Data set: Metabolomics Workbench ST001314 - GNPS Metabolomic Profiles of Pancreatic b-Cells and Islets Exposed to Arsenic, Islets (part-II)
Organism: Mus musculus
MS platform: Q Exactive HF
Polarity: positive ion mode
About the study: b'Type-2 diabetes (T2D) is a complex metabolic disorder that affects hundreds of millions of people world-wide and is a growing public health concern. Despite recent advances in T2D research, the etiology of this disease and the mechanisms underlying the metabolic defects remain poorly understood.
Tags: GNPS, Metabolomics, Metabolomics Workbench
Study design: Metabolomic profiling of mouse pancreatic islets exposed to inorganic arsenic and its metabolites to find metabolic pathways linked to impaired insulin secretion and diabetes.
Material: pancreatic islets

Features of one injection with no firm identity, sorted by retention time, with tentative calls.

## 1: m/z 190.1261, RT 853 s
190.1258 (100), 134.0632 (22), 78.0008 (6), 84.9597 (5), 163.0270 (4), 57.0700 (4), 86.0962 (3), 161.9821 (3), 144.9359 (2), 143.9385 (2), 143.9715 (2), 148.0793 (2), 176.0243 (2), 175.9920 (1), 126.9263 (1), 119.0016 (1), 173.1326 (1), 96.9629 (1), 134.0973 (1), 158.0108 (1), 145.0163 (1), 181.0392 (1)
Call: Ion formula probably C9H20NOS+. Estimated probability 0.82.
Assigned peaks: 57.0700: C4H9+ | 78.0008: CH4NOS+ | 86.0962: C5H12N+ | 134.0632: C5H12NOS+ | 148.0793: C6H14NOS+ | 190.1258: precursor

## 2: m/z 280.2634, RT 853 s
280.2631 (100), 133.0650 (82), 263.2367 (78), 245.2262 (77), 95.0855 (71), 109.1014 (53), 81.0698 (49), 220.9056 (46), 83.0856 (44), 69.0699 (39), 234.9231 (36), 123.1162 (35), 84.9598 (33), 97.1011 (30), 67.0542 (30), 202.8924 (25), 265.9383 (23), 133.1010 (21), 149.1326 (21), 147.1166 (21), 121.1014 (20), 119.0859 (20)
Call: Composition C18H34NO+; not identified further. Estimated probability 1.00.
Assigned peaks: 67.0542: C5H7+ | 69.0699: C5H9+ | 81.0698: C6H9+ | 83.0856: C6H11+ | 95.0855: C7H11+ | 97.1011: C7H13+ | 109.1014: C8H13+ | 119.0859: C9H11+ | 121.1014: C9H13+ | 123.1162: C9H15+ | 133.1010: C10H13+ | 147.1166: C11H15+ | 149.1326: C11H17+ | 245.2262: C18H29+ | 263.2367: C18H31O+ | 280.2631: precursor

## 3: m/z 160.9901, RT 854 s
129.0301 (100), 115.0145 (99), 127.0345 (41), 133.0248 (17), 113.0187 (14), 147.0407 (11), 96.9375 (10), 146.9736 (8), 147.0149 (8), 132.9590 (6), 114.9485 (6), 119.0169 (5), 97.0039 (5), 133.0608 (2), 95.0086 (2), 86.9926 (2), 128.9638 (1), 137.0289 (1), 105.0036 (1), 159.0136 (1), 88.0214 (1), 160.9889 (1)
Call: Reads as magnesium adduct ion (MgC7H5OS+). Estimated probability 0.63.

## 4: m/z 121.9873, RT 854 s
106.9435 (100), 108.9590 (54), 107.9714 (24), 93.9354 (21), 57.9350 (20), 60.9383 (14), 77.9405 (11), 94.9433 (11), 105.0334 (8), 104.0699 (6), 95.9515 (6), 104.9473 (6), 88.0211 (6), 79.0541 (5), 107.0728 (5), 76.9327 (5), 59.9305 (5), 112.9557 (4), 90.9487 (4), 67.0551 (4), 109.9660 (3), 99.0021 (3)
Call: Reads as inorganic or metal-containing ion. Estimated probability 0.80.

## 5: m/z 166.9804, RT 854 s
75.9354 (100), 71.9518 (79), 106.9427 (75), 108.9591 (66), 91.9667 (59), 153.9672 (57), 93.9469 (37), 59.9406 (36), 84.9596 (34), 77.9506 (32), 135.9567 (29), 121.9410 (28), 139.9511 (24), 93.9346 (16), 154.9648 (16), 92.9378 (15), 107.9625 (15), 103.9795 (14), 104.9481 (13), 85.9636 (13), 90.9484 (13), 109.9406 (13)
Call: Reads as inorganic or metal-containing ion. Estimated probability 0.80.

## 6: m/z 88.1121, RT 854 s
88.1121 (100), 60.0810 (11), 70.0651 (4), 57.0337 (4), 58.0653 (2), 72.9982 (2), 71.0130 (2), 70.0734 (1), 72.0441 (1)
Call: Ion C5H14N+, likely [M+H]+ of C5H13N; structure open. Class: Organonitrogen compounds. Estimated probability 0.89.
Assigned peaks: 58.0653: C3H8N+ | 60.0810: C3H10N+ | 88.1121: precursor
Structure candidates for C5H13N [M+H]+, most likely first: N-ethylpropan-1-amine, CCCNCC 19% | N,N-Diethylmethylamine, CCN(C)CC 10% | N-ethylpropan-2-amine, CCNC(C)C 4% | Isoamylamine, CC(C)CCN 4% | Pentylamine, CCCCCN 4% | something else 59%

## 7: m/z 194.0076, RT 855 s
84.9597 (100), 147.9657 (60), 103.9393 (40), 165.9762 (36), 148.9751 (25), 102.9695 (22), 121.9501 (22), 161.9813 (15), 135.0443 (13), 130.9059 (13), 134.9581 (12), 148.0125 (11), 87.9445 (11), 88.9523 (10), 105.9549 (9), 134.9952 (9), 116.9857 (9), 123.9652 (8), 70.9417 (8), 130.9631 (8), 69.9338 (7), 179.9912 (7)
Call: Reads as inorganic or metal-containing ion. Estimated probability 0.80.

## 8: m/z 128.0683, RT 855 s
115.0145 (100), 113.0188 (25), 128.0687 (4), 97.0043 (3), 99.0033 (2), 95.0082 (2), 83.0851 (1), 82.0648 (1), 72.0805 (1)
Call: Composition C4H11NNaO2+; not identified further. This ion alone may not settle the call. Some main peaks are unassigned, so the spectrum may be mixed.
